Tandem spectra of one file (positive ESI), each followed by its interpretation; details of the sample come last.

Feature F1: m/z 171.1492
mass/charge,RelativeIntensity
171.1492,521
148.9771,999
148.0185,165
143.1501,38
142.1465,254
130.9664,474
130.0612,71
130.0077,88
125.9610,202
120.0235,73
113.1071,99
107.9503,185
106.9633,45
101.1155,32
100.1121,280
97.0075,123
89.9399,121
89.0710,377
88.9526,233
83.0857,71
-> Ion C9H19N2O+, likely [M+H]+ of C9H18N2O; structure open. Some main peaks are unassigned, so the spectrum may be mixed. RT = 334 s

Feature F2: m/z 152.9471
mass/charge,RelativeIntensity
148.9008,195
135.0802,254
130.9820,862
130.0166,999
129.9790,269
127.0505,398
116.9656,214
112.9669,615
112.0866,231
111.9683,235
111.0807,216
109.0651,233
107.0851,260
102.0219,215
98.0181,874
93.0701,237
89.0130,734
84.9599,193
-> No formula scored well. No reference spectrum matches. RT = 334 s

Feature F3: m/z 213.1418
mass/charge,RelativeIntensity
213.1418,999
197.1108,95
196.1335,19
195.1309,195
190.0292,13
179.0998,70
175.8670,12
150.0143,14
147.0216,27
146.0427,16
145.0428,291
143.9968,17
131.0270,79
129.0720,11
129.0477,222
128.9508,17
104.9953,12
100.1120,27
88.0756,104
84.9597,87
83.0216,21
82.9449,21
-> Mass differences fit H2O to 195.1309. No formula scored well. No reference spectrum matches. RT = 337 s

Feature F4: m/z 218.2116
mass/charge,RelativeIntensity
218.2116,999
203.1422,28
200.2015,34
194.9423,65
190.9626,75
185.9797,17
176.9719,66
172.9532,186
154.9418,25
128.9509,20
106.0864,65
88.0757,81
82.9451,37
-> Tentative composition C12H28NO2+. RT = 339 s

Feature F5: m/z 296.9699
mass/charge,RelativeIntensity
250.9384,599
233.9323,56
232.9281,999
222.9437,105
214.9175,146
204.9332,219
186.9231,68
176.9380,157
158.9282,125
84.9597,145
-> Reads as inorganic or metal-containing ion. RT = 341 s

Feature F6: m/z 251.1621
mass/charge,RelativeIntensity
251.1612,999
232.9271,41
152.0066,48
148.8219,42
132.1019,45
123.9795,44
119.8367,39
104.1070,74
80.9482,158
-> No formula scored well. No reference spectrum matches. RT = 345 s

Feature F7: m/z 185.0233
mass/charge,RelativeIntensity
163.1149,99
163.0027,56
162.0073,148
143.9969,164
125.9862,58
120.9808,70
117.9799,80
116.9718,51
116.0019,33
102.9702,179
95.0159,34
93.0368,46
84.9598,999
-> Reads as calcium adduct ion (CaC5H9N2O3+). RT = 351 s

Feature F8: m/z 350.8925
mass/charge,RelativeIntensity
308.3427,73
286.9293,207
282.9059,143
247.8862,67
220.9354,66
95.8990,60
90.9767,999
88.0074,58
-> Reads as inorganic or metal-containing ion. This scan alone may not settle the call. RT = 353 s

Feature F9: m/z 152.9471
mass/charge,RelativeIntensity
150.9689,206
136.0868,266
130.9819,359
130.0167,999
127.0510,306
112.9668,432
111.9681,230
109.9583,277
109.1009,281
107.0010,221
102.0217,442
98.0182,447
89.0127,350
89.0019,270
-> No formula scored well. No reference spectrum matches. RT = 359 s

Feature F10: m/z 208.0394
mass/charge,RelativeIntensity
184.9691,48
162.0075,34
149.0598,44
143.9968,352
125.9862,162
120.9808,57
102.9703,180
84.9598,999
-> Reads as calcium adduct ion (CaC7H10N3O2+). RT = 361 s

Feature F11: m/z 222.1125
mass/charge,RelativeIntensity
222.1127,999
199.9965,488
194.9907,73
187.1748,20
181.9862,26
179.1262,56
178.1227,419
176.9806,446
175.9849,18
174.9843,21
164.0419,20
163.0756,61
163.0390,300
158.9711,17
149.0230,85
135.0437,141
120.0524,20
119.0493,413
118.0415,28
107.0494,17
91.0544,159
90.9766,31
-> Tentative composition C12H16NO3+. RT = 364 s.
Fragment ions: 222.1127 = precursor; 178.1227 = C11H16NO+ loss of CO2; 163.0756 = C10H11O2+ loss of C2H5NO; 163.0390 = C9H7O3+ loss of C3H9N; 149.0230 = C8H5O3+ loss of C4H11N; 135.0437 = C8H7O2+ loss of C4H9NO; 119.0493 = C8H7O+; 91.0544 = C7H7+

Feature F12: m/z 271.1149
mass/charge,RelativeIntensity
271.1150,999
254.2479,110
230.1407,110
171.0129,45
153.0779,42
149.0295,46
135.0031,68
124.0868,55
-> Tentative composition C11H20NaO6+. This ion alone may not settle the call. RT = 373 s

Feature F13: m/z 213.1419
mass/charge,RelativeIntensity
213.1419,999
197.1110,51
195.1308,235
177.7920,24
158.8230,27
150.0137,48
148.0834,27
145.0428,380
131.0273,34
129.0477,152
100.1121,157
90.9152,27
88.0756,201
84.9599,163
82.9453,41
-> Mass differences fit H2O to 195.1308. No formula scored well. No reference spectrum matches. RT = 374 s

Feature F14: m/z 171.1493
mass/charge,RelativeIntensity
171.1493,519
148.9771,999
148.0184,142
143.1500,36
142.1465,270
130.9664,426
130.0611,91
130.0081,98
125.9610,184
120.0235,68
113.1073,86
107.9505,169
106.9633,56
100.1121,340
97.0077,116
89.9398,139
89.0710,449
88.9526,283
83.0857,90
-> Ion C9H19N2O+, likely [M+H]+ of C9H18N2O; structure open. Some main peaks are unassigned, so the spectrum may be mixed. RT = 376 s

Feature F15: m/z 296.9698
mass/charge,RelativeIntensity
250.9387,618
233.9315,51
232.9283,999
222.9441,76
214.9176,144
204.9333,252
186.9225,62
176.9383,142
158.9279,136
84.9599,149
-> Reads as inorganic or metal-containing ion. RT = 378 s

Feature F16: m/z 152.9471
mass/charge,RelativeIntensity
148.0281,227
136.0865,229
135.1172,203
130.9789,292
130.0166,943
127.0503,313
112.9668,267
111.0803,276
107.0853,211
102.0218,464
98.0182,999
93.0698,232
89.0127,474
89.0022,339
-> No formula scored well. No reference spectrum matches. RT = 381 s

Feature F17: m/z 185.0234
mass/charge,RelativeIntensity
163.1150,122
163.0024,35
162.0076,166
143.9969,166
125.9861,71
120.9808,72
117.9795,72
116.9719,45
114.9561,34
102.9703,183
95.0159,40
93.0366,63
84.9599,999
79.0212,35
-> Reads as calcium adduct ion (CaC5H9N2O3+). RT = 382 s

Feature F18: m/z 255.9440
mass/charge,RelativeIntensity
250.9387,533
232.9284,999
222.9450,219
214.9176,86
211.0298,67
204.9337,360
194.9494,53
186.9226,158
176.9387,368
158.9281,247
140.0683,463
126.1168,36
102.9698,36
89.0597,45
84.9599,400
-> Reads as inorganic or metal-containing ion. RT = 386 s

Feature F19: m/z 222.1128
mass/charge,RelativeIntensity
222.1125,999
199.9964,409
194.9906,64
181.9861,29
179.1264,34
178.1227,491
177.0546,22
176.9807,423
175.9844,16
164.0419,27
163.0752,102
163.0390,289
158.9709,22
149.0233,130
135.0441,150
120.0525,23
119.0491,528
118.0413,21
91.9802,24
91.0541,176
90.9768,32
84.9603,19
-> Tentative composition C12H16NO3+. RT = 388 s.
Fragment ions: 222.1125 = precursor; 178.1227 = C11H16NO+ loss of CO2; 177.0546 = C10H9O3+ loss of C2H7N; 163.0752 = C10H11O2+ loss of C2H5NO; 163.0390 = C9H7O3+ loss of C3H9N; 149.0233 = C8H5O3+ loss of C4H11N; 135.0441 = C8H7O2+ loss of C4H9NO; 119.0491 = C8H7O+; 91.0541 = C7H7+

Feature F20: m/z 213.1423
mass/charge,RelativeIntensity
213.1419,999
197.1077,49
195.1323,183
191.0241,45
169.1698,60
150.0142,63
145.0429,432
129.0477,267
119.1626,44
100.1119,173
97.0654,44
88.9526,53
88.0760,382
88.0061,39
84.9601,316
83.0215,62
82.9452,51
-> Mass differences fit H2O to 195.1323. No formula scored well. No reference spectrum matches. RT = 395 s

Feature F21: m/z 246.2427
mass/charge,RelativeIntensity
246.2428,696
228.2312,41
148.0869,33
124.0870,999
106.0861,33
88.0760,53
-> Composition C14H32NO2+; not identified further. RT = 396 s

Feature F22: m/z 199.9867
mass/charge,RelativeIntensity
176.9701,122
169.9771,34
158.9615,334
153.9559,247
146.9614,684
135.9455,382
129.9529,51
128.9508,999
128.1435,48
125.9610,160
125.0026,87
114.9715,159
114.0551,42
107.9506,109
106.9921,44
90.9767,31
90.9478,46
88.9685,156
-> Reads as inorganic or metal-containing ion. RT = 396 s

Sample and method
Mass spectrometer: Q Exactive
Study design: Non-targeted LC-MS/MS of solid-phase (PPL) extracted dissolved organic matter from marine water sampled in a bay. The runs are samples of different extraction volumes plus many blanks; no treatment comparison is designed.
Sample metadata: method: positive mode; run type: blank
Dataset: Marine DOM Hawaii K-Bay Survey
